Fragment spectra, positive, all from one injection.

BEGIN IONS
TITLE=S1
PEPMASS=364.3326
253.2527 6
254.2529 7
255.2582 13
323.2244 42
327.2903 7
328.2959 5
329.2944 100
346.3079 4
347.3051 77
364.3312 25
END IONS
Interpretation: Ion formula probably C20H44NO4+. What was isolated is the M+2 isotope of that ion. Elutes at 3.2 min.

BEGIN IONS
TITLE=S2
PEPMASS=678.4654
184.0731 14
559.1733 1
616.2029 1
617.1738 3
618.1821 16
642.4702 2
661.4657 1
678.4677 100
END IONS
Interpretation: Ion formula probably C35H69NO9P+. Elutes at 3.2 min.

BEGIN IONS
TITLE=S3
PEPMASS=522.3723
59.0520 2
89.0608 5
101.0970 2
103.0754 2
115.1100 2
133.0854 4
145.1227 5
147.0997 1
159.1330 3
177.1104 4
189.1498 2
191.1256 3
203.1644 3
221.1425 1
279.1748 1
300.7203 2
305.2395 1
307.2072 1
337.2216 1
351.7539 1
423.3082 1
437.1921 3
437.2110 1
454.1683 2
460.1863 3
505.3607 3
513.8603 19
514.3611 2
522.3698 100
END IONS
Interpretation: By mass alone: 145.1227 C8H17O2+, 103.0754 C5H11O2+. Elutes at 0.7 min.

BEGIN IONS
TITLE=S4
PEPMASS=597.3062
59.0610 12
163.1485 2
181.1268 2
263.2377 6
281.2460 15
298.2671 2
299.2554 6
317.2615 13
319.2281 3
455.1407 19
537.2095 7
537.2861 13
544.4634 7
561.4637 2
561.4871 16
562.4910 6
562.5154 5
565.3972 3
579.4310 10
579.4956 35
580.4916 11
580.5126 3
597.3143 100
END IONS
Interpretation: Neutral losses: C2H4O2 to 537.2861. By mass alone: 163.1485 C12H19+, 59.0610 C2H7N2+. Elutes at 3.0 min.

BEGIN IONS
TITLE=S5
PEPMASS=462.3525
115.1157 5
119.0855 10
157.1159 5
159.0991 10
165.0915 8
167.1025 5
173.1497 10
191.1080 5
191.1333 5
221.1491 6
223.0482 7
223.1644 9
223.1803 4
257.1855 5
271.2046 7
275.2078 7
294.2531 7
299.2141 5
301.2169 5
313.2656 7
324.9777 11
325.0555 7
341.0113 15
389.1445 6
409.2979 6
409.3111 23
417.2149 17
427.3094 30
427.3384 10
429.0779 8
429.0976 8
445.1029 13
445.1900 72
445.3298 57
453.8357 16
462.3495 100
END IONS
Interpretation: By mass alone: 165.0915 C10H13O2+, 119.0855 C9H11+. Elutes at 1.6 min.

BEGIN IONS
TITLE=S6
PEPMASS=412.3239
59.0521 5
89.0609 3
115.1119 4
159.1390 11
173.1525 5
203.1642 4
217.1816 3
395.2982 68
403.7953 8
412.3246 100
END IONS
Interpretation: Neutral losses: NH3 to 395.2982. By mass alone: 115.1119 C7H15O+. Tentative formulas, best first: C24H46NO2S+ (score 0.16, explains 41%). Elutes at 0.7 min.

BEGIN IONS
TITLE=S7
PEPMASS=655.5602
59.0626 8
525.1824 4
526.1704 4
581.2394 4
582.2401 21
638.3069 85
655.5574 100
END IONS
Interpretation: Ion formula C38H75N2O6+; adduct and structure open. Another ion of the same compound would help confirm this. Elutes at 3.1 min.

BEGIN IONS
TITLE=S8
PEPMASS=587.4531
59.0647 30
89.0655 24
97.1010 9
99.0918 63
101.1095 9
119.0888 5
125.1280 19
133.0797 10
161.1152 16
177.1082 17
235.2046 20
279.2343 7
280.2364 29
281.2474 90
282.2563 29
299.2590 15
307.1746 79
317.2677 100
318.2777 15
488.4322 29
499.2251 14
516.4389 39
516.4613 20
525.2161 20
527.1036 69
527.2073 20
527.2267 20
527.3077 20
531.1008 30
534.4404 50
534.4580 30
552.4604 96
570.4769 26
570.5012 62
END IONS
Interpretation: By mass alone: 99.0918 C5H11N2+, 97.1010 C7H13+. Elutes at 2.2 min.

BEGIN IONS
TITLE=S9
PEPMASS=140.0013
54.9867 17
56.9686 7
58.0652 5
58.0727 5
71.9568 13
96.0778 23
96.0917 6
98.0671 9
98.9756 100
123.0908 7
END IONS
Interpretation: Reads as inorganic or metal-containing ion. Confidence 0.80. Elutes at 3.2 min.

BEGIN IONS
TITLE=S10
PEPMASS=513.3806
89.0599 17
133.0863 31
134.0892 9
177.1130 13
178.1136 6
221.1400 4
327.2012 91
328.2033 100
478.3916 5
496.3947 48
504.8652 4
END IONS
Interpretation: By mass alone: 133.0863 C6H13O3+, 89.0599 C4H9O2+. Elutes at 1.6 min.

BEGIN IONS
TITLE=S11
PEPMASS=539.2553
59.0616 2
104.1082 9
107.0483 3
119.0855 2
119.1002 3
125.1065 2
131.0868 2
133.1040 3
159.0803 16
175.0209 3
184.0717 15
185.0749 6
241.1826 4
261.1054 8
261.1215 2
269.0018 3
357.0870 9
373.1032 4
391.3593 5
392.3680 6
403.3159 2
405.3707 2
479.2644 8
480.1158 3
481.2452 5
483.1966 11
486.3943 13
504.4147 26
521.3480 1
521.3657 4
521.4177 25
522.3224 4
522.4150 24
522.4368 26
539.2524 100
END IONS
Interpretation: By mass alone: 125.1065 C7H13N2+, 119.0855 C9H11+. Elutes at 3.0 min.

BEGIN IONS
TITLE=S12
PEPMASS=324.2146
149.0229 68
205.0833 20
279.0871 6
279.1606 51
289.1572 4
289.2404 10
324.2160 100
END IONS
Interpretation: Ion formula probably C18H30NO4+. This scan alone may not settle the call. Elutes at 1.6 min.

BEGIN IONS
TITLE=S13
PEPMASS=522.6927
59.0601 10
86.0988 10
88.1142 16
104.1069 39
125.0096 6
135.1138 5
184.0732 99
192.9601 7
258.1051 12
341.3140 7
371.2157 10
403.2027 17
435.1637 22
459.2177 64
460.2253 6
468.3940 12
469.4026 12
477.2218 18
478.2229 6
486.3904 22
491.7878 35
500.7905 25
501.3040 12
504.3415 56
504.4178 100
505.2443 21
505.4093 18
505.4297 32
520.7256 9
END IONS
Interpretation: By mass alone: 104.1069 C5H14NO+, 59.0601 C2H7N2+. Elutes at 2.5 min.

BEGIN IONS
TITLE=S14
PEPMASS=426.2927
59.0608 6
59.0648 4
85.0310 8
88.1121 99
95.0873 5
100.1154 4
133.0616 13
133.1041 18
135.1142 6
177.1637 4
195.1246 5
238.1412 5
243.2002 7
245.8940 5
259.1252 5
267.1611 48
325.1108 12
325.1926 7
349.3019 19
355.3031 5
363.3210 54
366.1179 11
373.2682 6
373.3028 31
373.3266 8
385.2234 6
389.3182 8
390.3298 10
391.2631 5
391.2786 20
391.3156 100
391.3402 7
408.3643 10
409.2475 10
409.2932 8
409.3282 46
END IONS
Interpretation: By mass alone: 88.1121 C5H14N+, 59.0608 C2H7N2+. Elutes at 1.5 min.

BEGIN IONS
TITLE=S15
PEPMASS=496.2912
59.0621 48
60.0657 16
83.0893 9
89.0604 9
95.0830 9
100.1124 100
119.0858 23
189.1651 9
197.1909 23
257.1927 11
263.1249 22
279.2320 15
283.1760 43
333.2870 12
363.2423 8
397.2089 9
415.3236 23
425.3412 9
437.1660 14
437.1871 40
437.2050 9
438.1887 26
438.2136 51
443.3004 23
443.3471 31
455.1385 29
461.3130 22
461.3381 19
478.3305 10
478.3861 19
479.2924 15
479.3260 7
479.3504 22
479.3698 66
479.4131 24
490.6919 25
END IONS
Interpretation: By mass alone: 119.0858 C9H11+, 100.1124 C6H14N+, 89.0604 C4H9O2+. Elutes at 0.9 min.

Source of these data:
Sample origin: Homo sapiens
Method: positive mode QTOF
Treatment: subcutaneous leptin
Time: 12 months
Clinical group: fatty liver disease (NAFLD)
Material: serum
Study: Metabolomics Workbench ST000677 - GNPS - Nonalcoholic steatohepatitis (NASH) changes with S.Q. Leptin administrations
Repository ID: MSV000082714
